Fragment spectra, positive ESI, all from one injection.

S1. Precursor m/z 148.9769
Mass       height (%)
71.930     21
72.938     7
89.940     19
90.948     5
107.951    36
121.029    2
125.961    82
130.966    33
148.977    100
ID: Reads as inorganic or metal-containing ion. Elutes at 110 s.

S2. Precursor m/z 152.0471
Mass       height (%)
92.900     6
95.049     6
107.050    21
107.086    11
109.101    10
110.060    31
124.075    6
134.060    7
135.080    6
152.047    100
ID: Low-mass fragments fit 107.050 C7H7O+, 95.049 C6H7O+. Elutes at 143 s.

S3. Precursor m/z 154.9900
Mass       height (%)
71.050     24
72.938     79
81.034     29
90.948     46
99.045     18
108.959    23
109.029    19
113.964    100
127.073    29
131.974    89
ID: Reads as inorganic or metal-containing ion. Elutes at 113 s.

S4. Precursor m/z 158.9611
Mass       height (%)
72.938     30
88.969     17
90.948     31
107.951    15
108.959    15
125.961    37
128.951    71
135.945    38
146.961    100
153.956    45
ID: Reads as inorganic or metal-containing ion. Elutes at 109 s.

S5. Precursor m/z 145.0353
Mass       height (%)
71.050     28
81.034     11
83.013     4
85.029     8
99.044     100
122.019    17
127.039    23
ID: Not annotated. Elutes at 112 s.

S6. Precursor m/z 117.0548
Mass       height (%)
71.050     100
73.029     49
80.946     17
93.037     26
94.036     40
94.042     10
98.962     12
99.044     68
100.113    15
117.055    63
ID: C5H9O3+; most likely C5H8O3 as [M+H]+. No structure assigned. Elutes at 112 s.
Assigned peaks: 117.055 C5H9O3+ precursor; 99.044 C5H7O2+ loss of H2O; 73.029 C3H5O2+ loss of C2H4O; 71.050 C4H7O+ loss of CH2O2

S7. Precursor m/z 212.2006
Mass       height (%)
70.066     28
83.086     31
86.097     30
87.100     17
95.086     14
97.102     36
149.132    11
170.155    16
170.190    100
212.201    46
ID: C13H26NO+; most likely C13H25NO as [M+H]+. No structure assigned. Elutes at 140 s.
Candidates for C13H25NO [M+H]+, with the chance of each: N-undec-10-enylacetamide, C=CCCCCCCCCCNC(C)=O: 0.13; none of these: 0.87
Assigned peaks: 212.201 C13H26NO+ precursor; 170.190 C11H24N+ loss of C2H2O; 170.155 C10H20NO+ loss of C3H6; 149.132 C11H17+ loss of C2H9NO; 97.102 C7H13+; 95.086 C7H11+; 86.097 C5H12N+; 83.086 C6H11+; 70.066 C4H8N+

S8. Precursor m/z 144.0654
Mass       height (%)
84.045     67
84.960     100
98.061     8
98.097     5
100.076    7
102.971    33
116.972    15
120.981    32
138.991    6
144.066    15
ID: The ion is C6H10NO3+. Another ion of the same compound would help confirm this. Much of the strong signal is not assigned to this ion. Elutes at 145 s.

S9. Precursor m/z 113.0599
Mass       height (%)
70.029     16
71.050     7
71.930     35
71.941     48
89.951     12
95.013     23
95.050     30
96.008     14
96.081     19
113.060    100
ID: Ion formula probably C6H9O2+. Elutes at 124 s.

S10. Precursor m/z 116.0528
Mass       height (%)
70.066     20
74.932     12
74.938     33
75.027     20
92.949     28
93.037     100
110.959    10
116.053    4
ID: Ion formula probably C5H10NS+. This spectrum alone may not be enough to confirm it. Much of the strong signal is not assigned to this ion. Elutes at 109 s.

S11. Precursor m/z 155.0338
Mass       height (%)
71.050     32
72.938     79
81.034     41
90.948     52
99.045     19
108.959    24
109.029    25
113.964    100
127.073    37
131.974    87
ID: Ion formula probably C7H7O4+. This spectrum alone may not be enough to confirm it. Much of the strong signal is not assigned to this ion. Elutes at 144 s.

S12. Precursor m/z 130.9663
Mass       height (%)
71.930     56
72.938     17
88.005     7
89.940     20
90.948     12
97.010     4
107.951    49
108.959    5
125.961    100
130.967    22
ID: Reads as inorganic or metal-containing ion. Elutes at 108 s.

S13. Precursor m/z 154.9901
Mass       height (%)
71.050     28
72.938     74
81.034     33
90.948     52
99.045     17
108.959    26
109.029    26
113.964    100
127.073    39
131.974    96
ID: Reads as inorganic or metal-containing ion. Elutes at 136 s.

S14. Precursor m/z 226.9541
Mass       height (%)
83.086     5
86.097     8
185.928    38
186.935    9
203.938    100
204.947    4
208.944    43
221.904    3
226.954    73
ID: Reads as inorganic or metal-containing ion. Elutes at 140 s.

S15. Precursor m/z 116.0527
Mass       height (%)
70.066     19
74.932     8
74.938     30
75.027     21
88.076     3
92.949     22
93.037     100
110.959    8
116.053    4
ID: Ion formula probably C5H10NS+. This spectrum alone may not be enough to confirm it. Much of the strong signal is not assigned to this ion. Elutes at 135 s.

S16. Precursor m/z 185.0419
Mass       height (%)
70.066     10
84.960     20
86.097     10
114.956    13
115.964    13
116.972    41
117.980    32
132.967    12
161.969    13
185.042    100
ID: Reads as inorganic or metal-containing ion. Elutes at 107 s.

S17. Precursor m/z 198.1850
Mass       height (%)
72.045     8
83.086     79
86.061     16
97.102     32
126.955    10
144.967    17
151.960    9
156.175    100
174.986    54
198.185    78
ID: C12H24NO+; most likely C12H23NO as [M+H]+. No structure assigned. Elutes at 137 s.
Candidates for C12H23NO [M+H]+, with the chance of each: N-[(E)-dec-2-enyl]acetamide, CCCCCCCC=CCNC(C)=O: 0.14; none of these: 0.86
Assigned peaks: 198.185 C12H24NO+ precursor; 156.175 C10H22N+ loss of C2H2O; 97.102 C7H13+; 86.061 C4H8NO+; 83.086 C6H11+; 72.045 C3H6NO+

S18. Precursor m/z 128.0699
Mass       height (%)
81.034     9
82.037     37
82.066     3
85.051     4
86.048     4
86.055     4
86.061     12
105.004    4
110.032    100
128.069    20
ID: Mass differences fit C2H2O to 86.061. Low-mass fragments fit 86.061 C4H8NO+, 81.034 C5H5O+. Elutes at 139 s.

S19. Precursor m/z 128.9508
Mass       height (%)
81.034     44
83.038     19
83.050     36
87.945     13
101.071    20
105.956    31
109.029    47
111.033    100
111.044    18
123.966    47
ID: No confident match or formula. Elutes at 147 s.

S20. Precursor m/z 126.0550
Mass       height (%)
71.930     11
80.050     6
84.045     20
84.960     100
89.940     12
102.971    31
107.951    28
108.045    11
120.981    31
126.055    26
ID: C6H8NO2+; most likely C6H7NO2 as [M+H]+. No structure assigned. Much of the strong signal is not assigned to this ion. Elutes at 143 s.

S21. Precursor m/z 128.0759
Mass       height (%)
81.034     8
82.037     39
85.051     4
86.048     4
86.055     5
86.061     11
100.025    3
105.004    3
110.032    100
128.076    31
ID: No annotation. Elutes at 136 s.

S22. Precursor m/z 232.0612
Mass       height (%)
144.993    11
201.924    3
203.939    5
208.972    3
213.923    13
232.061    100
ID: The ion is C7H15NNaO4S+. Elutes at 146 s.

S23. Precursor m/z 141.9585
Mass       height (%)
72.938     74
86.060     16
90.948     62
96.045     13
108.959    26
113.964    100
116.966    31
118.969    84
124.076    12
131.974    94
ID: Reads as inorganic or metal-containing ion. Elutes at 116 s.

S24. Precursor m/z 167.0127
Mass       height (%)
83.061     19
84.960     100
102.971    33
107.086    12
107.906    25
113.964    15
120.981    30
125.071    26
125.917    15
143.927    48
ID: No confident match or formula. Elutes at 147 s.

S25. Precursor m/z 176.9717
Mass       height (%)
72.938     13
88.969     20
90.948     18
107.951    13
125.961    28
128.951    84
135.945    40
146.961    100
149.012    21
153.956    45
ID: Reads as inorganic or metal-containing ion. Elutes at 138 s.

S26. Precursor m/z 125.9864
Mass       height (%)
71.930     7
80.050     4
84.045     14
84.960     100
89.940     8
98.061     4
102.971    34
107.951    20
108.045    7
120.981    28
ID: Likely calcium adduct ion: CaC3H4NO2+. Elutes at 111 s.

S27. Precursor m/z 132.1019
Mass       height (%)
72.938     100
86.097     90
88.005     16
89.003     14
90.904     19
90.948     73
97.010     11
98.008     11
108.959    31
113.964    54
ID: C6H14NO2+; most likely C6H13NO2 as [M+H]+. No structure assigned. Much of the strong signal is not assigned to this ion. Elutes at 113 s.

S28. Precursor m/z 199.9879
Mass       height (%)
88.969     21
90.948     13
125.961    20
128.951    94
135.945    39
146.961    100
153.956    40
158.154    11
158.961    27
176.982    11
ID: Reads as inorganic or metal-containing ion. Elutes at 141 s.

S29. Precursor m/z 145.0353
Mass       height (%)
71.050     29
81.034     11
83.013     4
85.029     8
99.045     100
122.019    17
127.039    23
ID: Unknown. Elutes at 138 s.

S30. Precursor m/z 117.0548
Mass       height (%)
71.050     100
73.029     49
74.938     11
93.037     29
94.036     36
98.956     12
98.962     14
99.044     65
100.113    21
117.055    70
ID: C5H9O3+; most likely C5H8O3 as [M+H]+. No structure assigned. Elutes at 137 s.
Assigned peaks: 117.055 C5H9O3+ precursor; 99.044 C5H7O2+ loss of H2O; 73.029 C3H5O2+ loss of C2H4O; 71.050 C4H7O+ loss of CH2O2

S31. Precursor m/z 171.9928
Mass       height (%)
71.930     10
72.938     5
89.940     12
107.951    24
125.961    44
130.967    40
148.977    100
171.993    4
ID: Reads as inorganic or metal-containing ion. Elutes at 110 s.

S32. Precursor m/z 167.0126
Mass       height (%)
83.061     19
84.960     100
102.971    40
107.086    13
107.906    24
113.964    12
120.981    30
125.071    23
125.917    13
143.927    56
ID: Unassigned. Elutes at 114 s.

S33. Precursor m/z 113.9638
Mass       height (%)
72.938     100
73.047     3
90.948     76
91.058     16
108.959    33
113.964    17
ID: Likely iron adduct ion: FeC2H4NO+. Elutes at 107 s.

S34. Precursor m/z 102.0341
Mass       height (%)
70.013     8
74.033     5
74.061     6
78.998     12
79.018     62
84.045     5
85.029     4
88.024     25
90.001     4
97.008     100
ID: No annotation. Elutes at 144 s.

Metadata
Method: UHPLC Q Exactive Orbitrap
Run type: blank
Project: Ocean Sediments
